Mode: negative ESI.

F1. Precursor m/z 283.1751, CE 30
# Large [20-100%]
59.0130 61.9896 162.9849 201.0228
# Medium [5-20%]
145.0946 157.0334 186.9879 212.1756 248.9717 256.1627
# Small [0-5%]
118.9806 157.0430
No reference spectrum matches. Formula: undetermined. Fragments with one fitting formula: 59.0130 C2H3O2-. The spectrum may be mixed. RT 4.7 min.

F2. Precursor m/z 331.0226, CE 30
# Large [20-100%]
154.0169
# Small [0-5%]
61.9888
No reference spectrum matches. Tentative formulas, best first: C11H11N2O8S- (93% of fragment height); C15H11N2O3S2- (100% of fragment height). The first would be C11H12N2O8S as [M-H]-. RT 4.7 min.

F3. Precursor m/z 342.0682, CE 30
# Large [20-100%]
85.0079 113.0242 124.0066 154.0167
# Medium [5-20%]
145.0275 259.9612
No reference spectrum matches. Tentative formulas, best first: C9H17N3O9P- (91% of fragment height). RT 4.7 min.

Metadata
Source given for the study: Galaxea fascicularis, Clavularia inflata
Acquired on: ABI Sciex 6600 TripleTOF
Preparation in this study: Frozen holobiont ground, extracted with methanol/acetonitrile/water (2:2:1), dried, reconstituted in acetonitrile/water; HILIC (BEH Amide) LC-MS/MS on TripleTOF 6600, IDA, positive and negative modes.
Time: 72 h
Material: whole coral holobiont
Method: HILIC, negative mode
Treatment: control (27 °C)
Study: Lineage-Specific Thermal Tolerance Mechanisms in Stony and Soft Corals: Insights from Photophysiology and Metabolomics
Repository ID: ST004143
